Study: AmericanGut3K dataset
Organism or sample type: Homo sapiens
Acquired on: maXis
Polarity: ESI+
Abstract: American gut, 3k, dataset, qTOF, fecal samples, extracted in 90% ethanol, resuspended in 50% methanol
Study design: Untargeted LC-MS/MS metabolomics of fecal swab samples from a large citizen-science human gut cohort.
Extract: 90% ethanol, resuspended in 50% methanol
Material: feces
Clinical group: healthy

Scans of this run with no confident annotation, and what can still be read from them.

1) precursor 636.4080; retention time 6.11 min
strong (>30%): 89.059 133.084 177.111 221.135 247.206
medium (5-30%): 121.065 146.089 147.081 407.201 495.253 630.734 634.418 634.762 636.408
Small ions: 121.065 C8H9O+, 89.059 C4H9O2+. Possible markers: 89.059 (polyethylene glycol unit).

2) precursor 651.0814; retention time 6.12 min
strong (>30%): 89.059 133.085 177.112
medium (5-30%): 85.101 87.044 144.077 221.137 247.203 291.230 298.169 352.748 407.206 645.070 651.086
Small ions: 89.059 C4H9O2+, 87.044 C4H7O2+, 85.101 C6H13+. Possible markers: 89.059 (polyethylene glycol unit).

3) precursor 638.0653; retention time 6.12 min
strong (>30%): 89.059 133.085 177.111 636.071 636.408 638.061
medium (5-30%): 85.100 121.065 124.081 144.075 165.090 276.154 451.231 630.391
Small ions: 89.059 C4H9O2+, 85.100 C6H13+. Possible markers: 89.059 (polyethylene glycol unit).

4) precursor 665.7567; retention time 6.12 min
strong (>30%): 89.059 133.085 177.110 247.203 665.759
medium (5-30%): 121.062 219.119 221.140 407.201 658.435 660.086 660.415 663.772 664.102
Small ions: 89.059 C4H9O2+. Possible markers: 89.059 (polyethylene glycol unit).

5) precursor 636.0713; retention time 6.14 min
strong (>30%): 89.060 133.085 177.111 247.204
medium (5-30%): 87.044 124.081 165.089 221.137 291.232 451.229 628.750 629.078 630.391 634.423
Small ions: 89.060 C4H9O2+, 87.044 C4H7O2+. Possible markers: 89.060 (polyethylene glycol unit).

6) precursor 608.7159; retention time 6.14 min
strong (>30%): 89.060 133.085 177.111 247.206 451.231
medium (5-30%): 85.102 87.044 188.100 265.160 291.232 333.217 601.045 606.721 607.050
Small ions: 89.060 C4H9O2+, 87.044 C4H7O2+, 85.102 C6H13+. Possible markers: 89.060 (polyethylene glycol unit).

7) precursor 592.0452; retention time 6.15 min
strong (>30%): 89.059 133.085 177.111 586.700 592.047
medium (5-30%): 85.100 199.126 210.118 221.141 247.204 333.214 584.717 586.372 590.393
Small ions: 89.059 C4H9O2+. Possible markers: 89.059 (polyethylene glycol unit).

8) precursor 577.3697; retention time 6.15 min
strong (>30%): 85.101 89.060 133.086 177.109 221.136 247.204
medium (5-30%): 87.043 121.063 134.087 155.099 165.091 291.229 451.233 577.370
Small ions: 133.086 C6H13O3+, 89.060 C4H9O2+, 87.043 C4H7O2+, 85.101 C6H13+. Possible markers: 133.086 (polyethylene glycol unit), 89.060 (polyethylene glycol unit).

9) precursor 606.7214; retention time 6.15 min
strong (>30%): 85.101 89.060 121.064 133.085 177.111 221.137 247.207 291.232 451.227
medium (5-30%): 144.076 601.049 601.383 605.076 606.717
Small ions: 89.060 C4H9O2+, 85.101 C6H13+. Possible markers: 89.060 (polyethylene glycol unit).

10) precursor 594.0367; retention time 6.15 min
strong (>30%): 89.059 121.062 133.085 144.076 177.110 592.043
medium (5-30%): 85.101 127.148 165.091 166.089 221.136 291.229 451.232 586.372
Small ions: 144.076 C5H10N3O2+, 127.148 C9H19+, 89.059 C4H9O2+, 85.101 C6H13+. Possible markers: 89.059 (polyethylene glycol unit).

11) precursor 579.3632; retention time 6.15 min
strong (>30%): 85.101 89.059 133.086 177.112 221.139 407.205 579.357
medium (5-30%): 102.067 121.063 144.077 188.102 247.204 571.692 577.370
Small ions: 133.086 C6H13O3+, 89.059 C4H9O2+, 85.101 C6H13+. Possible markers: 133.086 (polyethylene glycol unit), 89.059 (polyethylene glycol unit).

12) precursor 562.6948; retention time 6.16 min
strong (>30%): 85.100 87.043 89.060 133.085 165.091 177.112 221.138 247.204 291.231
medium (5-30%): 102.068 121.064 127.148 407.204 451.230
Small ions: 127.148 C9H19+, 89.060 C4H9O2+, 87.043 C4H7O2+, 85.100 C6H13+. Possible markers: 89.060 (polyethylene glycol unit).

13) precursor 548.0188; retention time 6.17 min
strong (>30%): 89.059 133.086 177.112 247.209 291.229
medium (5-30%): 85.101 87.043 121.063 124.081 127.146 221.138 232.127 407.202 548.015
Small ions: 89.059 C4H9O2+, 87.043 C4H7O2+, 85.101 C6H13+. Possible markers: 89.059 (polyethylene glycol unit).

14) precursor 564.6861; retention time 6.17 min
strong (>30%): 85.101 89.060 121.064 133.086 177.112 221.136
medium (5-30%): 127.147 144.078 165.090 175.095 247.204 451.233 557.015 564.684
Small ions: 89.060 C4H9O2+, 85.101 C6H13+. Possible markers: 89.060 (polyethylene glycol unit).

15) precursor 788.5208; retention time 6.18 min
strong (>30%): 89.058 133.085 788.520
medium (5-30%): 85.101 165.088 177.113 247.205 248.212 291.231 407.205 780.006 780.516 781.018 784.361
Small ions: 85.101 C6H13+.
